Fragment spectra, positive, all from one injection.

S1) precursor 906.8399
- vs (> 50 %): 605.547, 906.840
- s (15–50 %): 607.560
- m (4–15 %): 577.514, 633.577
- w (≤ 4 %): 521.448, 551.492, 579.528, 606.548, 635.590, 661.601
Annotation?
Tentative composition C57H110NO6+. The selected precursor is its M+2 isotope peak. Retention time: 668 s.

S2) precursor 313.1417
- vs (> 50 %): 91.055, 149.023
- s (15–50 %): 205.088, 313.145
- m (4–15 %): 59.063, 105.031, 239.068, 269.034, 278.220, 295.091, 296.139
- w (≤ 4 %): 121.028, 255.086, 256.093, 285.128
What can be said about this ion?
Likely Benzyl butyl phthalate, CCCCOC(=O)c1ccccc1C(=O)OCc1ccccc1 or a close isomer (C19H20O4, [M+H]+). A better scan would help confirm this. Confidence 0.85. Retention time: 672 s.
Peak formulas, by exact mass: 91.055 C7H7+ | 149.023 C8H5O3+ (loss of C11H16O) | 313.145 precursor
Candidates for C19H20O4 [M+H]+, with the chance of each: Benzyl butyl phthalate, CCCCOC(=O)c1ccccc1C(=O)OCc1ccccc1, p=0.85 | other, p=0.15

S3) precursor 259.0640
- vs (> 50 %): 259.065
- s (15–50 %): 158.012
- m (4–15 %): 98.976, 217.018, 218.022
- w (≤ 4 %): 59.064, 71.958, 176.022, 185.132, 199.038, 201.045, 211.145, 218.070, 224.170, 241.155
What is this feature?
Probably not a sample metabolite as such: iron adduct ion, FeC13H17NO+. Confidence 0.67. Retention time: 677 s.

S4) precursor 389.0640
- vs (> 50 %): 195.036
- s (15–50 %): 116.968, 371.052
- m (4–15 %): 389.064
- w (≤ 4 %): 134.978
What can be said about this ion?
Possibly a dimer of the ion at 195.036. Formula: undetermined. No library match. Retention time: 680 s.

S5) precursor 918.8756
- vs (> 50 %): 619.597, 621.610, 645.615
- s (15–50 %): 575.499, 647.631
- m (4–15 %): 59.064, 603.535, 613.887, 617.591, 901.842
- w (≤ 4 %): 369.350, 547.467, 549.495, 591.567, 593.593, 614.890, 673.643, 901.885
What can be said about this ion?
Tentative composition C59H116NO5+. A better scan would help confirm this. Confidence 0.81. Retention time: 694 s.
Peak formulas, by exact mass: 617.591 C41H77O3+ | 645.615 C43H81O3+ | 647.631 C43H83O3+

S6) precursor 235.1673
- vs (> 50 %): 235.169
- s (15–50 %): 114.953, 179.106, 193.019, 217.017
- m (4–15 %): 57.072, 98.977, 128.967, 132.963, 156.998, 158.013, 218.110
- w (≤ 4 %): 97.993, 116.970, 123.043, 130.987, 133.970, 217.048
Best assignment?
Ion C15H23O2+, likely [M+H]+ of C15H22O2; structure open. Retention time: 706 s.

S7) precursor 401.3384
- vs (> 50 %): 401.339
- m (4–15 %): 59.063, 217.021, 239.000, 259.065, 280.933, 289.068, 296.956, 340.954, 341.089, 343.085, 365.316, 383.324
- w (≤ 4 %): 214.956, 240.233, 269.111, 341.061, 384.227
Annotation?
Formula: undetermined. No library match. Retention time: 749 s.

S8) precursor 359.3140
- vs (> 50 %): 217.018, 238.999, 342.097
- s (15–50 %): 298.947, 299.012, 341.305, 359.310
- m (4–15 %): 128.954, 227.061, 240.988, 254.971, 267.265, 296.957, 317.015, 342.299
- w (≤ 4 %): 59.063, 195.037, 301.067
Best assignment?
The ion is C21H43O4+. Retention time: 760 s.

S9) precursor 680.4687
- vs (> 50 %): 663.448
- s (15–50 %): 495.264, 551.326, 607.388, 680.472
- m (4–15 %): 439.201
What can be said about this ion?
Precursor loses NH3 to 663.448. Ranked ion formulas (unconfirmed): C35H70NO9S+ 0.12. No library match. Retention time: 778 s.

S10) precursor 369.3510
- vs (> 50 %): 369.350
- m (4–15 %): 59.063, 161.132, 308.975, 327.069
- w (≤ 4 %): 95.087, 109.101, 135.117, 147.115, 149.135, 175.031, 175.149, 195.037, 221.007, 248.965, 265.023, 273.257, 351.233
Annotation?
Tentative composition C27H45+. A better scan would help confirm this. Retention time: 798 s.

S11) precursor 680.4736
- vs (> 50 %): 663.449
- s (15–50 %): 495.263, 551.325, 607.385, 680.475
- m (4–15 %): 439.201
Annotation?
Precursor loses NH3 to 663.449. Ranked ion formulas (unconfirmed): C35H70NO9S+ 0.52. Top candidate: [M+NH4]+ of C35H66O9S. Under C35H70NO9S+: fragments: 663.449 C35H67O9S+, 607.385 C31H59O9S+, 551.325 C27H51O9S+, 495.263 C23H43O9S+, 439.201 C19H35O9S+. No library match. Retention time: 808 s.

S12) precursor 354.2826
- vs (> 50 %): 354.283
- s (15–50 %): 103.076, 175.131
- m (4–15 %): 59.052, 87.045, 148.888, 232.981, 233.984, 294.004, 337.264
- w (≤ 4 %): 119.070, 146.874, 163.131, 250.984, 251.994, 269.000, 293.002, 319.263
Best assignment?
Ion C17H40NO6+, likely [M+NH4]+ of C17H36O6; structure open. Retention time: 887 s.

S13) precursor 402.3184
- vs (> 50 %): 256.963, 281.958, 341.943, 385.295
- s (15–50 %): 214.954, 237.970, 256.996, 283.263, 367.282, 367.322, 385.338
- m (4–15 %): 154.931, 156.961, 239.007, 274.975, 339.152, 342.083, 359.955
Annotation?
Precursor loses NH3 to 385.295, H2O + NH3 to 367.282. Formula: undetermined. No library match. Retention time: 969 s.

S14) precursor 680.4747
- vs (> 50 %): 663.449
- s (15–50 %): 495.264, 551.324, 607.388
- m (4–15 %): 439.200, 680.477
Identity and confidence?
Ranked ion formulas (unconfirmed): C35H70NO9S+ 0.24. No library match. Retention time: 1032 s.

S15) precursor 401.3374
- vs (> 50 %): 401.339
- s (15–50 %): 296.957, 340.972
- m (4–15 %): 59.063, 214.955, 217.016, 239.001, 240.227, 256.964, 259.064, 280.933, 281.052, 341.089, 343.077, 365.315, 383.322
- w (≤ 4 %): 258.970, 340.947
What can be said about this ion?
Tentative composition C27H45O2+. This spectrum alone may not be enough to confirm it. Retention time: 1054 s.

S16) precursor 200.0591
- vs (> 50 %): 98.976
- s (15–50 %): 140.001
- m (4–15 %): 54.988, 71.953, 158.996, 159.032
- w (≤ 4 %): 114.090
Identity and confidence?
Probably not a sample metabolite as such: calcium adduct ion, CaC7H14NO3+. Confidence 0.58. Retention time: 1062 s.

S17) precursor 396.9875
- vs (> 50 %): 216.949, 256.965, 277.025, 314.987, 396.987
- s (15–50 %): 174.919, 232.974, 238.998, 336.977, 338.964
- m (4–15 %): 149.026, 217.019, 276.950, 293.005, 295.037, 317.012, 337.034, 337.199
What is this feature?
Likely inorganic or metal-containing ion. Confidence 0.80. Retention time: 1067 s.

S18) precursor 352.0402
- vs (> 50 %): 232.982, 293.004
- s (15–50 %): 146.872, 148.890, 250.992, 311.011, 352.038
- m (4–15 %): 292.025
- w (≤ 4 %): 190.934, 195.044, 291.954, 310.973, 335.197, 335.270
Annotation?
Ranked ion formulas (unconfirmed): C14H14N3O4S2+ 0.37. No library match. Retention time: 1082 s.

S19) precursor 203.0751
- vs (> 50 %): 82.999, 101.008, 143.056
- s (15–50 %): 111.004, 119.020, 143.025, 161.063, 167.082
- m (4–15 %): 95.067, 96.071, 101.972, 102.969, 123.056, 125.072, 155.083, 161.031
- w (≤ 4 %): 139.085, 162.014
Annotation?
Precursor loses C2H4O2 to 143.056. Small ions: 125.072 C6H9N2O+. Formula: undetermined. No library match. Retention time: 1084 s.

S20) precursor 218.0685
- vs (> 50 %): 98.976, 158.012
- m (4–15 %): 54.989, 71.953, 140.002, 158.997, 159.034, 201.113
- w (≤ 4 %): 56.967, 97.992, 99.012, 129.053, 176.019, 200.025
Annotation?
Probably not a sample metabolite as such: calcium adduct ion, CaC7H16NO4+. Confidence 0.62. Retention time: 1093 s.

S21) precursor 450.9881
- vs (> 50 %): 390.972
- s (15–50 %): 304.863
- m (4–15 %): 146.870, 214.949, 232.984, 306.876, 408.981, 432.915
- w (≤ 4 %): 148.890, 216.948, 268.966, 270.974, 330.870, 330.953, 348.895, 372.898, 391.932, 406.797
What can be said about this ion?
Likely inorganic or metal-containing ion. Confidence 0.80. Retention time: 1095 s.

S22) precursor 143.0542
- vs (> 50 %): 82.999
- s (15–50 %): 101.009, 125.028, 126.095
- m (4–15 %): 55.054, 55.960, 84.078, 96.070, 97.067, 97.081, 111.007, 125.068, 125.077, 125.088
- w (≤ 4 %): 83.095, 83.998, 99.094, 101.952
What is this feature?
Precursor loses C3H6 to 101.009. Small ions: 55.054 C4H7+. Formula: undetermined. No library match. Retention time: 1096 s.

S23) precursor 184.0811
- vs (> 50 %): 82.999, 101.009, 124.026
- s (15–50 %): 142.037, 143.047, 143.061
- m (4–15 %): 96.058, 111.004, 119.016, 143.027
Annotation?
Precursor loses C3H6 to 142.037. Formula: undetermined. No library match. Retention time: 1103 s.

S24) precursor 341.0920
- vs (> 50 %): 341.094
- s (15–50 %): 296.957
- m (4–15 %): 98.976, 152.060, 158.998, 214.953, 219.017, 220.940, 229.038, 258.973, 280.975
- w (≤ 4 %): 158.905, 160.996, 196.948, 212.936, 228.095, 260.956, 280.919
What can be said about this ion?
Tentative composition C19H18O4P+. A better scan would help confirm this. Retention time: 1107 s.

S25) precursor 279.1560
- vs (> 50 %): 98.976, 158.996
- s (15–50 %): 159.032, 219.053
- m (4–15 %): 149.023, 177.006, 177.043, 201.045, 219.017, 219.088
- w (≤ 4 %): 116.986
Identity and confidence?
Probably not a sample metabolite as such: calcium adduct ion, CaC10H27N2O4+. Confidence 0.73. Retention time: 1109 s.

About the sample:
Source: Homo sapiens
Study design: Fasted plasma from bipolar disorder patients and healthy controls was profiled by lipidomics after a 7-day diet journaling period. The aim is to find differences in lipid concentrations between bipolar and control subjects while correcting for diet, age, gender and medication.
Method: positive mode QTOF
Clinical group: healthy control
Material: fasted plasma
Dataset: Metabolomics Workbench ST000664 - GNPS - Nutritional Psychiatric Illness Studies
